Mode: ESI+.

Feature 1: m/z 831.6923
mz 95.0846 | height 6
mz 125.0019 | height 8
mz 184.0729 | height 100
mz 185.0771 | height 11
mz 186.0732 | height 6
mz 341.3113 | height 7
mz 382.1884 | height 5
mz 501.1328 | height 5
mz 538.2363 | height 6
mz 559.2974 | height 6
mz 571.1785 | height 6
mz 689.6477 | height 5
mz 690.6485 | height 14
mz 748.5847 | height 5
Best ion formula, uncertain: C47H96N2O7P+. (p = 0.74). tR 503 s.
Peak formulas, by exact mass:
95.0846 C7H11+
184.0729 C5H15NO4P+
690.6485 C41H89NO4P+

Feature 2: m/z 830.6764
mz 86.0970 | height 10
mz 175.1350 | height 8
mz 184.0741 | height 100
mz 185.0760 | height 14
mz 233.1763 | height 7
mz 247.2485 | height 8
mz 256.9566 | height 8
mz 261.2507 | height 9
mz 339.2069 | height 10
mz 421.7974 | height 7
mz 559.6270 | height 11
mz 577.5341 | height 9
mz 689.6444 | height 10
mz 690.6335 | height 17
Best ion formula, uncertain: C47H94N2O7P+. What was isolated is the M+1 isotope of that ion. (p = 0.52). tR 513 s.

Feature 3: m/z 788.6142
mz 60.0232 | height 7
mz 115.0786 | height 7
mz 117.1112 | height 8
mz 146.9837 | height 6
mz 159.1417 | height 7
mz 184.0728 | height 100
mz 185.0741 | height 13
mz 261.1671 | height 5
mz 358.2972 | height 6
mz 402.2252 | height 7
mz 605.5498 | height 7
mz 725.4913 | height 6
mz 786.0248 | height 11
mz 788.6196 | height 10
Probably PC 36:1, C44H86NO8P, as [M+H]+. (p = 0.74). tR 627 s.
Peak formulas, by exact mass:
146.9837 C4H4O4P+
184.0728 C5H15NO4P+
358.2972 C20H40NO4+
605.5498 C39H73O4+
788.6196 C44H87NO8P+ precursor

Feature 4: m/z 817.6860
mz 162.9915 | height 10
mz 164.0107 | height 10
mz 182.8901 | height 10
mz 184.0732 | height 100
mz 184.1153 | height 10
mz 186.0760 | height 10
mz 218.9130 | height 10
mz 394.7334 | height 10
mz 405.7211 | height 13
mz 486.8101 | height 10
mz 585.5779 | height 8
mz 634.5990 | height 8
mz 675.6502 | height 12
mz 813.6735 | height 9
A weak lead: PC O-38:2, C46H90NO7P, [M+NH4]+. A better scan would help confirm this. (p = 0.70). tR 801 s.
Peak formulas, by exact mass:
162.9915 C3H4N2O4P+
164.0107 C4H7NO4P+
184.0732 C5H15NO4P+
675.6502 C40H88N2O3P+

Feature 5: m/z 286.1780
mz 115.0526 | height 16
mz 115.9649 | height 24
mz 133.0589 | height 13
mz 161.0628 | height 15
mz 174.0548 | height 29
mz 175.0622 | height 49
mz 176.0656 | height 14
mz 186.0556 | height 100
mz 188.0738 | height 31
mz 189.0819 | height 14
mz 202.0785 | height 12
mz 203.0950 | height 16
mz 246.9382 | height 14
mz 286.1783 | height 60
The ion is C18H24NO2+. A better scan would help confirm this. tR 648 s.

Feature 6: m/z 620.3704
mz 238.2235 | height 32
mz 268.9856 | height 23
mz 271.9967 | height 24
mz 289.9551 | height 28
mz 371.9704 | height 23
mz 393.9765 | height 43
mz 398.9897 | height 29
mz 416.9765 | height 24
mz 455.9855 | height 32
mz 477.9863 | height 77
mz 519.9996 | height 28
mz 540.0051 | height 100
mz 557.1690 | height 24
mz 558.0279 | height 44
Best ion formula, uncertain: C31H50N5O8+. The call may need more than this one scan. Some main peaks are unassigned, so the spectrum may be mixed. tR 408 s.

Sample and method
Instrument: maXis
Sample: run type: blank
Data set: CF Strains ASM Media
Keywords: Cystic Fibrosis, isolates, pathogen
Repository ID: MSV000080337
